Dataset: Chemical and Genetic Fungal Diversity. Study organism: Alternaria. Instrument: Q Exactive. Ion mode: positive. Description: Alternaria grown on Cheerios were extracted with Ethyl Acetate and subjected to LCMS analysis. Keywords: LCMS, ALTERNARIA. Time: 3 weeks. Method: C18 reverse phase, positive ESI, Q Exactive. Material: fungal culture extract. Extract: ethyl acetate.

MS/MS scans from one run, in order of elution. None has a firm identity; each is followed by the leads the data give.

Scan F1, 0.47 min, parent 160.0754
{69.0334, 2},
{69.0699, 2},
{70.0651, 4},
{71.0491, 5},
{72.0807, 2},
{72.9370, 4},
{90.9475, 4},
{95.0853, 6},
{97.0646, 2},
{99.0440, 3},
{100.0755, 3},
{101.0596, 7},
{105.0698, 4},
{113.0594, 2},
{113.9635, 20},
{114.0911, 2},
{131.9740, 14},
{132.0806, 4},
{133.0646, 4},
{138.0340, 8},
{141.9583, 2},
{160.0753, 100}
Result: Ion formula probably C10H10NO+.

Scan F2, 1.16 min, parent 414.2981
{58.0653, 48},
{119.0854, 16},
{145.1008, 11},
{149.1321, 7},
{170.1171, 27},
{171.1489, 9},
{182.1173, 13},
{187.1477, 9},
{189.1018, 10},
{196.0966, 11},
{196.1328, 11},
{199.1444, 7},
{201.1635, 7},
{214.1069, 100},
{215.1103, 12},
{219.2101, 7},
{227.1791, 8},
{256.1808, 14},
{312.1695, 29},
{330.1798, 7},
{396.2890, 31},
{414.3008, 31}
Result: Ion C26H40NO3+, likely [M+H]+ of C26H39NO3; structure open. (p = 0.97).
Candidates for C26H39NO3 [M+H]+, with the chance of each: CC=C(C)C1C=CC2CC(C)CC(C)C2C1C(O)=C1C(=O)C(C(C)CC)N(C)C1=O, p=0.08; Trichobotrysin E, CC=C(C)C1C(C)=CC2CCCC(C)C2C1C(O)=C1C(=O)C(C(C)CC)N(C)C1=O, p=0.08; none of these, p=0.84
Annotated peaks: 414.3008: C26H40NO3+ (precursor); 396.2890: C26H38NO2+ (H2O lost); 256.1808: C18H24O+•; 227.1791: C17H23+; 219.2101: C16H27+; 201.1635: C15H21+; 196.1328: C11H18NO2+; 196.0966: C10H14NO3+; 187.1477: C14H19+; 182.1173: C10H16NO2+; 170.1171: C9H16NO2+; 149.1321: C11H17+; 145.1008: C11H13+; 119.0854: C9H11+; 58.0653: C3H8N+

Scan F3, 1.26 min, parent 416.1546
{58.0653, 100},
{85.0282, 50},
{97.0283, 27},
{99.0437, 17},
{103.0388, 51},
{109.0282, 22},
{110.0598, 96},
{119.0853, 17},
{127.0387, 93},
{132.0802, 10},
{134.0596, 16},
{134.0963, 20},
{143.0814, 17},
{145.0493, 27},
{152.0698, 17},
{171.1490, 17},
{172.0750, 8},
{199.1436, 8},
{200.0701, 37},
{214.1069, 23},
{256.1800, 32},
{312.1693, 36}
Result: Ion formula probably C18H26NO10+. (p = 0.79).
Annotated peaks: 214.1069: C10H16NO4+; 200.0701: C12H10NO2+; 172.0750: C11H10NO+; 152.0698: C8H10NO2+; 145.0493: C6H9O4+; 134.0963: C9H12N+; 134.0596: C8H8NO+; 132.0802: C9H10N+; 127.0387: C6H7O3+; 119.0853: C9H11+; 110.0598: C6H8NO+; 109.0282: C6H5O2+; 103.0388: C4H7O3+; 99.0437: C5H7O2+; 97.0283: C5H5O2+; 85.0282: C4H5O2+; 58.0653: C3H8N+

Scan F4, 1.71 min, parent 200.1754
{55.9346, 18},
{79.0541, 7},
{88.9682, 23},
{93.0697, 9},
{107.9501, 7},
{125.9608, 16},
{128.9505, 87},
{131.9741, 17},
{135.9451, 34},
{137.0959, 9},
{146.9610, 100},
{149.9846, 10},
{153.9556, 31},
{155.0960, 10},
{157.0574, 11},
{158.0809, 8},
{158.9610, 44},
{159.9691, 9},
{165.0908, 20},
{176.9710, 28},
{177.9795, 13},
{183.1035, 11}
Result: Not annotated.

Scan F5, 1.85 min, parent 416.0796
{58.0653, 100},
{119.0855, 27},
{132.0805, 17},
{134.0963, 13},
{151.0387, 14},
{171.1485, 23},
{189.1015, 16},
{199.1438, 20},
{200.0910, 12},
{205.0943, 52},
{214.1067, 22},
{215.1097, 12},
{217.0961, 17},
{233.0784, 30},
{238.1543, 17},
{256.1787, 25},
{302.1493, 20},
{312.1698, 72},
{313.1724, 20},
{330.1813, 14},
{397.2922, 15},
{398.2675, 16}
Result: Fragments with one fitting formula: 171.1485 C9H19N2O+, 134.0963 C9H12N+, 132.0805 C9H10N+, 119.0855 C9H11+, 58.0653 C3H8N+.

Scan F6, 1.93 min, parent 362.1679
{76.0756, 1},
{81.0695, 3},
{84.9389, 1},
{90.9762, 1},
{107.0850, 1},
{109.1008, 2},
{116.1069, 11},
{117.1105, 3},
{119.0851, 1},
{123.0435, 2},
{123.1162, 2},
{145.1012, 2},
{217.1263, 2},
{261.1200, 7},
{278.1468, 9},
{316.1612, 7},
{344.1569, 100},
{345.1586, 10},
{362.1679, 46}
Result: Ion C16H25N3NaO5+, likely [M+Na]+ of C16H25N3O5; structure open. Class: Carboxylic acids and derivatives. (p = 0.87).
Annotated peaks: 362.1679: C16H25N3NaO5+ (precursor); 344.1569: C16H23N3NaO4+ (H2O lost); 278.1468: C12H21N3NaO3+ (C4H4O2 lost); 261.1200: C12H18N2NaO3+; 116.1069: C6H14NO+

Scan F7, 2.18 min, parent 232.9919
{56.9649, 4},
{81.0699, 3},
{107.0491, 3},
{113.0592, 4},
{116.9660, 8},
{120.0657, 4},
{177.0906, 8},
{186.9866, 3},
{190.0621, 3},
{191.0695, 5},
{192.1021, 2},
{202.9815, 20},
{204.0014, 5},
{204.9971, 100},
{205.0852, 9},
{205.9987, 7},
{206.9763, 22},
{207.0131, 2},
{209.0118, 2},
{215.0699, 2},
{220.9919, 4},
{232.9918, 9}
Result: Neutral losses: CO to 204.9971, CH2O to 202.9815. Candidate ion formulas, none certain: C7H5O9+ (42% of fragment height). Under C7H5O9+: main product ions: 206.9763 C5H3O9+, 204.9971 C6H5O8+.

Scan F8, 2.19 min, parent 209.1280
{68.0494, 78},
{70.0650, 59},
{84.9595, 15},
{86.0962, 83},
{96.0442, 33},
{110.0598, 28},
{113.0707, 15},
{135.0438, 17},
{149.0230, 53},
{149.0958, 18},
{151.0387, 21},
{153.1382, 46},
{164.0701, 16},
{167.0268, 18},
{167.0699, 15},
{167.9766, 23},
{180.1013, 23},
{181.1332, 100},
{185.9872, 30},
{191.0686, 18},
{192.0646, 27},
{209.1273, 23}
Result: Ion formula probably C11H17N2O2+. Class: Carboxylic acids and derivatives. (p = 0.83).
Annotated peaks: 209.1273: C11H17N2O2+ (precursor); 181.1332: C10H17N2O+ (CO lost); 180.1013: C10H14NO2+ (CH3N lost); 164.0701: C9H10NO2+ (C2H7N lost); 153.1382: C9H17N2+ (C2O2 lost); 149.0958: C10H13O+ (CH4N2O lost); 135.0438: C8H7O2+ (C3H10N2 lost); 113.0707: C5H9N2O+ (C6H8O lost); 110.0598: C6H8NO+ (C5H9NO lost); 96.0442: C5H6NO+; 86.0962: C5H12N+; 70.0650: C4H8N+; 68.0494: C4H6N+

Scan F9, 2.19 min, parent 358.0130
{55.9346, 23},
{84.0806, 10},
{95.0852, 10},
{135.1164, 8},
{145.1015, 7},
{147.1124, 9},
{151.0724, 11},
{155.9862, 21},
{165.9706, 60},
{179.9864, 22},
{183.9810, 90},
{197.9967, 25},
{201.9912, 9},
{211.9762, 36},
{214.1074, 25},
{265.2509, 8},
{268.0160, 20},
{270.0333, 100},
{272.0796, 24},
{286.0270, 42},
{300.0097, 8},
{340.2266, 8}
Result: Probably not a sample metabolite as such: iron adduct ion, FeC16H14O6+. (p = 0.76)

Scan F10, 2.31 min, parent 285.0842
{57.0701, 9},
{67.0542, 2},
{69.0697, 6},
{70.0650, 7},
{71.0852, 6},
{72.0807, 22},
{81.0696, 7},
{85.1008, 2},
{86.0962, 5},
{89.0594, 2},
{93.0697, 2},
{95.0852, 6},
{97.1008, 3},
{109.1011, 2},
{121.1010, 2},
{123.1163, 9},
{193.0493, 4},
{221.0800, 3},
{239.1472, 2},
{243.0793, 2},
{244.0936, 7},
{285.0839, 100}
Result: Fragments with one fitting formula: 121.1010 C9H13+, 95.0852 C7H11+, 93.0697 C7H9+, 89.0594 C4H9O2+, 86.0962 C5H12N+, 81.0696 C6H9+, 72.0807 C4H10N+, 71.0852 C5H11+, 70.0650 C4H8N+, 69.0697 C5H9+, 67.0542 C5H7+, 57.0701 C4H9+.

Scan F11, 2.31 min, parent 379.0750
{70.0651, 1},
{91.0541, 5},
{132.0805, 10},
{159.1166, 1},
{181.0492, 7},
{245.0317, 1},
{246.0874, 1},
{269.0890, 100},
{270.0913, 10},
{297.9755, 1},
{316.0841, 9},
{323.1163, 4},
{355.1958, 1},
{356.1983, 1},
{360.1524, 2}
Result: Ion formula probably C15H20N2NaO4S2+. (p = 0.53).
Annotated peaks: 269.0890: C13H14N2NaO3+; 181.0492: C9H9O4+; 132.0805: C9H10N+; 91.0541: C7H7+

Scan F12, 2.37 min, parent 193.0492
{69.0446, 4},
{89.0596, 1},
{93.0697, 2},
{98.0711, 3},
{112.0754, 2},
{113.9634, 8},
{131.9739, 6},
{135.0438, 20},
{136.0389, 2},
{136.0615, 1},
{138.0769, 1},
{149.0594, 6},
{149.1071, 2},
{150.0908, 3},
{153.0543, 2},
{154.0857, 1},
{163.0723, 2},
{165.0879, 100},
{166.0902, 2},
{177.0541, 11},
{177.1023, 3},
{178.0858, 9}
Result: Ion formula C10H9O4+; adduct and structure open. A better scan would help confirm this. Some main peaks are unassigned, so the spectrum may be mixed.

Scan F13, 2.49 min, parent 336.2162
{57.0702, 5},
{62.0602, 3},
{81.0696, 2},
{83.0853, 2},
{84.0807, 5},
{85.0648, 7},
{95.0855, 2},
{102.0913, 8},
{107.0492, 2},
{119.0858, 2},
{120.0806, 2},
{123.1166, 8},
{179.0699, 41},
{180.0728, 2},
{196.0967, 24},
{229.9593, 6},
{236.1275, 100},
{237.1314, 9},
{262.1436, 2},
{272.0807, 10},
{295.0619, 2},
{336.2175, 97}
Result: Ion formula probably C19H30NO4+. (p = 0.81).
Annotated peaks: 336.2175: C19H30NO4+ (precursor); 236.1275: C13H18NO3+; 196.0967: C10H14NO3+; 179.0699: C10H11O3+; 123.1166: C9H15+; 102.0913: C5H12NO+; 85.0648: C5H9O+; 84.0807: C5H10N+; 57.0702: C4H9+

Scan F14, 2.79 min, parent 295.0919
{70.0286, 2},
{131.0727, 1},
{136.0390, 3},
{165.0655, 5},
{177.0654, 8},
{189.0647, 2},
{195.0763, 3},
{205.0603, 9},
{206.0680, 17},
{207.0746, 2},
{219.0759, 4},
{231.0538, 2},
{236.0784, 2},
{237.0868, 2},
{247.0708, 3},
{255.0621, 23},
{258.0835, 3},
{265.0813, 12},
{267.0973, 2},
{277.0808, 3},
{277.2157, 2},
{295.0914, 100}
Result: Ion formula probably C13H15N2O6+. (p = 0.78).
Annotated peaks: 295.0914: C13H15N2O6+ (precursor); 277.0808: C13H13N2O5+ (H2O lost); 267.0973: C12H15N2O5+ (CO lost); 265.0813: C12H13N2O5+ (CH2O lost); 247.0708: C12H11N2O4+ (CH4O2 lost); 237.0868: C11H13N2O4+ (C2H2O2 lost); 219.0759: C11H11N2O3+ (C2H4O3 lost); 206.0680: C10H10N2O3+•; 205.0603: C10H9N2O3+ (C3H6O3 lost); 195.0763: C9H11N2O3+; 189.0647: C10H9N2O2+; 177.0654: C9H9N2O2+; 165.0655: C8H9N2O2+; 136.0390: C7H6NO2+; 70.0286: C3H4NO+

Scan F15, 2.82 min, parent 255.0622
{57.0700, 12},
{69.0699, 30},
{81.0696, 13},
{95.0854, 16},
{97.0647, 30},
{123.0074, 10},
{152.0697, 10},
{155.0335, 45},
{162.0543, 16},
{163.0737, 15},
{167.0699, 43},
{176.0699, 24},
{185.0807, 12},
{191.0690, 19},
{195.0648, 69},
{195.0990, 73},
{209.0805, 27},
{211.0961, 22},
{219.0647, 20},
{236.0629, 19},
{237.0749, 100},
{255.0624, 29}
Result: Ion formula probably C13H12NaO4+. Another ion of the same compound would help confirm this.

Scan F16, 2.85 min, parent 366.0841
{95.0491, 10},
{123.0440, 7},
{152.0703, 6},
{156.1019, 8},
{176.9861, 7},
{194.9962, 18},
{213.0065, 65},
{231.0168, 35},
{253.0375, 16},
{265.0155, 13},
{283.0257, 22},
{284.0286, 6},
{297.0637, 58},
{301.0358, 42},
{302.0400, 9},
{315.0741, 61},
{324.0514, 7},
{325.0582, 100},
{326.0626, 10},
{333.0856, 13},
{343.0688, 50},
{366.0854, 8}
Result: Fragments with one fitting formula: 156.1019 C8H14NO2+, 152.0703 C8H10NO2+, 123.0440 C7H7O2+, 95.0491 C6H7O+.

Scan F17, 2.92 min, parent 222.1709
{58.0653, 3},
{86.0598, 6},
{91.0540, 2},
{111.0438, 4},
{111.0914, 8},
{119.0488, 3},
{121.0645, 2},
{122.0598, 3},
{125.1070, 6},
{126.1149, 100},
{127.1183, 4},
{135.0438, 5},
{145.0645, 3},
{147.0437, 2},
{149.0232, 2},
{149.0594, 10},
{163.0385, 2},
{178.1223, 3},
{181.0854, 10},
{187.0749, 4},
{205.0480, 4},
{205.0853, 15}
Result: Fragments with one fitting formula: 125.1070 C7H13N2+, 111.0914 C6H11N2+.

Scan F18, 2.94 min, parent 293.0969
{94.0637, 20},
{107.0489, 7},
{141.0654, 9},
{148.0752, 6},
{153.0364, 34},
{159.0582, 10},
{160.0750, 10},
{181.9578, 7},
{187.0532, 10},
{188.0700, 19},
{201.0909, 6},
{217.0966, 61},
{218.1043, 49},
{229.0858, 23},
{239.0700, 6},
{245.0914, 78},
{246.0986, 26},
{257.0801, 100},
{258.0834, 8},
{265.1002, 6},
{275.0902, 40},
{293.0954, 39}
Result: Fragments with one fitting formula: 141.0654 C6H9N2O2+, 107.0489 C7H7O+.

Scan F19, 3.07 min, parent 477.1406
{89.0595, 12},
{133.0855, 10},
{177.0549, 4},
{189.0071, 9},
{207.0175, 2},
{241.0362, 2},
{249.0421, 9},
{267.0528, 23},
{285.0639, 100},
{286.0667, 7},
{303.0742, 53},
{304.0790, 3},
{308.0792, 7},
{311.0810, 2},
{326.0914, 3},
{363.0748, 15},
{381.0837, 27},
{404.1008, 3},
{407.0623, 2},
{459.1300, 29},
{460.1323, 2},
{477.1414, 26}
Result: Neutral losses: H2O to 459.1300. Fragments with one fitting formula: 133.0855 C6H13O3+, 89.0595 C4H9O2+. Candidate ion formulas, none certain: C19H26N4NaO7S+ (100% of fragment height).

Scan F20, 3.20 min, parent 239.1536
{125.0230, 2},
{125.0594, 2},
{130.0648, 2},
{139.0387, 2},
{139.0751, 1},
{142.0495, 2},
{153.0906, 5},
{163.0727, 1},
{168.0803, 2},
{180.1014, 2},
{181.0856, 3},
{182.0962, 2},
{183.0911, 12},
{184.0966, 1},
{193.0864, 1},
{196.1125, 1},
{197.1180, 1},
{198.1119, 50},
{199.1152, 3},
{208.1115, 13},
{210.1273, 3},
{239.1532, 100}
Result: Ion formula probably C16H19N2+.

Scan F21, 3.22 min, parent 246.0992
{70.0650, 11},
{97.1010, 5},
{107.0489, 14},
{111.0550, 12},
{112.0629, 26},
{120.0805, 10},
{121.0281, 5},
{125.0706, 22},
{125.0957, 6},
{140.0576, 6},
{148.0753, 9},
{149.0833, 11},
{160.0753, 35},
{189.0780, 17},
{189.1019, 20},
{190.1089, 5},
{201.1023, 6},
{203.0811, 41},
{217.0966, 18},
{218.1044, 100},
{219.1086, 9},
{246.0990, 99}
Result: Reads as metal adduct ion. (p = 0.54)

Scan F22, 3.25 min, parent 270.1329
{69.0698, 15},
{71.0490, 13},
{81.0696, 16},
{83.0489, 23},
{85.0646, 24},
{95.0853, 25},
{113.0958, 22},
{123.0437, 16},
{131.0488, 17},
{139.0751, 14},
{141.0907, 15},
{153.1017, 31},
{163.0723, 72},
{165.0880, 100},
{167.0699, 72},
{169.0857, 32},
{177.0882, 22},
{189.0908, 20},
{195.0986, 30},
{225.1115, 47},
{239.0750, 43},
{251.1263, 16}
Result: Ion C13H20NO5+, likely [M+H]+ of C13H19NO5; structure open. A better scan would help confirm this. (p = 0.85).
Annotated peaks: 225.1115: C12H17O4+ (CH3NO lost); 189.0908: C12H13O2+ (CH7NO3 lost); 169.0857: C9H13O3+; 167.0699: C9H11O3+; 141.0907: C8H13O2+; 139.0751: C8H11O2+; 131.0488: C9H7O+; 123.0437: C7H7O2+; 113.0958: C7H13O+; 95.0853: C7H11+; 85.0646: C5H9O+; 83.0489: C5H7O+; 81.0696: C6H9+; 71.0490: C4H7O+; 69.0698: C5H9+
